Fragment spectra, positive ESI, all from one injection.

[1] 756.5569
[mz=184.0726 ab=1000 assignment=C5H15NO4P+ / mz=146.9826 ab=297 / mz=694.5146 ab=177 assignment=C40H73NO6P+ loss of C2H6O2 / mz=86.0952 ab=167 / mz=756.5519 ab=119 assignment=precursor / mz=551.5035 ab=118 assignment=C35H67O4+ / mz=571.5226 ab=114 assignment=C35H72O3P+ / mz=696.5308 ab=100 assignment=C40H75NO6P+ loss of C2H4O2 / mz=574.5107 ab=80 / mz=697.4838 ab=79 assignment=C39H70O8P+ loss of C3H9N]
Best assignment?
Probably PC 34:3, C42H78NO8P, as [M+H]+. Confidence 0.74. Elutes at 6.8 min.

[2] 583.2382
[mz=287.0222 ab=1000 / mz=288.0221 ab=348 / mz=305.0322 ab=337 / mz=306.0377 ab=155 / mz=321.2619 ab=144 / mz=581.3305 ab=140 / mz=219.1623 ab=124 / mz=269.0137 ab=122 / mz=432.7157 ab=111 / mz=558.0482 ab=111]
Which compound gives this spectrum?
No formula scored well. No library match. Elutes at 6.9 min.

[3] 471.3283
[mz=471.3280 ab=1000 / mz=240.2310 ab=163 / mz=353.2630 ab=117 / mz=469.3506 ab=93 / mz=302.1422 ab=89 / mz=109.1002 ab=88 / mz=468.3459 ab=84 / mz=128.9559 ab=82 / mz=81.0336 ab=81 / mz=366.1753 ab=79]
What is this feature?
By mass alone: 81.0336 C5H5O+. No formula scored well. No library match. Elutes at 6.9 min.

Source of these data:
Instrument: maXis
Run type: blank
Method: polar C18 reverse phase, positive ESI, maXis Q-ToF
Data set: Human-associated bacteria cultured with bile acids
